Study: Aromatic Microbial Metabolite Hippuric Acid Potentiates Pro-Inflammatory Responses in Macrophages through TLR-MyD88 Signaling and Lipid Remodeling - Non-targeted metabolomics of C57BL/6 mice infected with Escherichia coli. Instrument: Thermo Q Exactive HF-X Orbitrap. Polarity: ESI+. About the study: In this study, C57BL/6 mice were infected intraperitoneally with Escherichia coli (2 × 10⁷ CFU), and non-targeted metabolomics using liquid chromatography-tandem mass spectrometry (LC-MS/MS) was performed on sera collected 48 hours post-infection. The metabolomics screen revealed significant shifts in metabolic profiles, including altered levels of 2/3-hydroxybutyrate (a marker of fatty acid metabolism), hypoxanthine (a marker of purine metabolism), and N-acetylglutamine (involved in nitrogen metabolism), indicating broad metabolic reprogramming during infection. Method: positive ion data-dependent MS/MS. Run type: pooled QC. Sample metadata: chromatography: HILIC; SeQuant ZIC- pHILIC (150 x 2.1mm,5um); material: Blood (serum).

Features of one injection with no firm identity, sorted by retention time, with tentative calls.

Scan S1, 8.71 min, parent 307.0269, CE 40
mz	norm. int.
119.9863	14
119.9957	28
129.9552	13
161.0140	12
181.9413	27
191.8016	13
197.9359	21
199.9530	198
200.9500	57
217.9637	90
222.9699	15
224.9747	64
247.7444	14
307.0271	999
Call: Reads as inorganic or metal-containing ion. Estimated probability 0.80.

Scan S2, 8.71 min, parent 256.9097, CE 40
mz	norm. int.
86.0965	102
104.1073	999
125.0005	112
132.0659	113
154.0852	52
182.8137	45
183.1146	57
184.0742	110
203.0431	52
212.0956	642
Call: Not annotated.

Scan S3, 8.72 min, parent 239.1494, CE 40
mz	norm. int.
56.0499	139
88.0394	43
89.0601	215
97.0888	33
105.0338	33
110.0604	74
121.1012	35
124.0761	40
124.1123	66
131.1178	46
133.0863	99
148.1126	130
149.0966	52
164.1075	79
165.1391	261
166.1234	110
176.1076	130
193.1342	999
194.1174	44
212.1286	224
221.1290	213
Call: Ion formula probably C10H23O6+. The call may need more than this one scan. Some main peaks are unassigned, so the spectrum may be mixed. The spectrum may be mixed.

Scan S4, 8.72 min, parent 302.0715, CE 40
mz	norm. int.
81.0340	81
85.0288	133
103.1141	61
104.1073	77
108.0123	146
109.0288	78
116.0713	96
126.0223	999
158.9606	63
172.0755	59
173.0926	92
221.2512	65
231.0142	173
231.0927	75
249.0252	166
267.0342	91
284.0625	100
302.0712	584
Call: By mass alone: 116.0713 C5H10NO2+, 109.0288 C6H5O2+, 85.0288 C4H5O2+, 81.0340 C5H5O+.

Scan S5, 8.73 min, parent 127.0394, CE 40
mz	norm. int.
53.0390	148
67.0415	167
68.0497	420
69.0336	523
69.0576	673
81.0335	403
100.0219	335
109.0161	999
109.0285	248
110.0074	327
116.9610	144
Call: Precursor loses CH2O2 to 81.0335. By mass alone: 109.0285 C6H5O2+, 81.0335 C5H5O+, 69.0336 C4H5O+, 53.0390 C4H5+. The spectrum may be mixed.

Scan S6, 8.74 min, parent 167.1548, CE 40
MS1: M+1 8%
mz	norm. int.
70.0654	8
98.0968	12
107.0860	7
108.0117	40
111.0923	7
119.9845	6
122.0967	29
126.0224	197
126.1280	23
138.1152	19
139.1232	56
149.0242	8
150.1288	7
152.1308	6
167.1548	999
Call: Precursor loses C2H4 to 139.1232, C2H7N to 122.0967. Ion formula probably C10H19N2+.

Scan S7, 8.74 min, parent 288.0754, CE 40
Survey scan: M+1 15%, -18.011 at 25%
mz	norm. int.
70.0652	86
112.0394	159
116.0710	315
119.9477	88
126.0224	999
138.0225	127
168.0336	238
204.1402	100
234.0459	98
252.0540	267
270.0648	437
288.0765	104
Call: Precursor loses H2O to 270.0648, 2 H2O to 252.0540, C6H10O5 to 126.0224. C8H18NO8S+; most likely C8H17NO8S as [M+H]+. No structure assigned. A better scan would help confirm this. Estimated probability 0.91.
Candidates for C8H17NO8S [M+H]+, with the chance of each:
O=C(CNCCS(=O)(=O)O)C(O)C(O)C(O)CO: 0.21
O=CC(NCCS(=O)(=O)O)C(O)C(O)C(O)CO (in silico): 0.11
something else: 0.68

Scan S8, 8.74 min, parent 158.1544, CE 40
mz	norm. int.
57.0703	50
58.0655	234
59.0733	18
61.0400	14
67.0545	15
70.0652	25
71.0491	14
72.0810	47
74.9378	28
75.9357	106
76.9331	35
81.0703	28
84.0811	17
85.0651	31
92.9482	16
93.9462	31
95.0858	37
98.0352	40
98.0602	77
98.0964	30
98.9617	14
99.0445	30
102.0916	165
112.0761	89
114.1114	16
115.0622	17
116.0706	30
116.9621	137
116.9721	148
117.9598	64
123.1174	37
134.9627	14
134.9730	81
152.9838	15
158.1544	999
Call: Precursor loses H2O + NH3 to 123.1174, C4H8 to 102.0916. Ion formula probably C9H20NO+.

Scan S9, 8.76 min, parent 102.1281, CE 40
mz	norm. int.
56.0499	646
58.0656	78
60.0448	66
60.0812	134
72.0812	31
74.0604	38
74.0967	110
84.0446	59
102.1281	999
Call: C6H16N+; most likely C6H15N as [M+H]+. No structure assigned. The spectrum may be mixed.

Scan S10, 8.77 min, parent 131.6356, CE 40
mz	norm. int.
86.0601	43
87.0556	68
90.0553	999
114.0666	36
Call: No annotation. The spectrum may be mixed.

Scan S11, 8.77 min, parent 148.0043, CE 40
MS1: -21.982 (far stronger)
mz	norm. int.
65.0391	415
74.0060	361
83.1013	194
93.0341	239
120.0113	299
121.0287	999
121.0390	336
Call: Ion formula C2H7NNaO3S+; adduct and structure open. Another ion of the same compound would help confirm this. Some main peaks are unassigned, so the spectrum may be mixed.

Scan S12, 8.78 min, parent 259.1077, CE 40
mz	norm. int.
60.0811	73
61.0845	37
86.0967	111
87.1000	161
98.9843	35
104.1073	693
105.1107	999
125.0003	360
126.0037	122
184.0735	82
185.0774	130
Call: By mass alone: 104.1073 C5H14NO+, 86.0967 C5H12N+, 60.0811 C3H10N+. Often a marker: 104.1073 (choline); isomers are possible. The spectrum may be mixed.

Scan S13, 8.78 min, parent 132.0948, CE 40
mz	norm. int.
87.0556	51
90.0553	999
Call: No confident match or formula. The spectrum may be mixed.

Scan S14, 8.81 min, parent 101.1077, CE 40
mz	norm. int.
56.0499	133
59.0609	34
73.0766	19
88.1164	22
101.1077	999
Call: Precursor loses C2H4 to 73.0766, C3H6 to 59.0609, C2H7N to 56.0499. C5H13N2+; most likely C5H12N2 as [M+H]+. No structure assigned. Likely class: Organonitrogen compounds. Estimated probability 0.89.
Candidates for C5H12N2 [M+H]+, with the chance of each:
2-cyclopropyl-1,1-dimethylhydrazine, CN(C)NC1CC1: 0.14
N,N,3-trimethylaziridin-2-amine, CC1NC1N(C)C: 0.05
something else: 0.81

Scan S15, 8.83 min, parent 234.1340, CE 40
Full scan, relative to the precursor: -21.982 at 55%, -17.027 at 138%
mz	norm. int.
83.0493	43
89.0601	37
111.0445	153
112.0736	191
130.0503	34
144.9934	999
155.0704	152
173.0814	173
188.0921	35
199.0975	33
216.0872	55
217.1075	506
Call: Precursor loses NH3 to 217.1075. Ion formula C10H20NO5+; adduct and structure open.

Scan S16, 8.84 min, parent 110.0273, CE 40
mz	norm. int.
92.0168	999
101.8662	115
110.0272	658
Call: Precursor loses H2O to 92.0168. [M+H]+ of C2H7NO2S; probably Hypotaurine, NCCS(=O)O or a near isomer. A better scan would help confirm this. Estimated probability 0.74.
Candidates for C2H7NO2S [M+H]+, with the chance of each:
Hypotaurine, NCCS(=O)O: 0.43
2-amino-1-sulfanylethane-1,1-diol, NCC(O)(O)S: 0.04
something else: 0.53
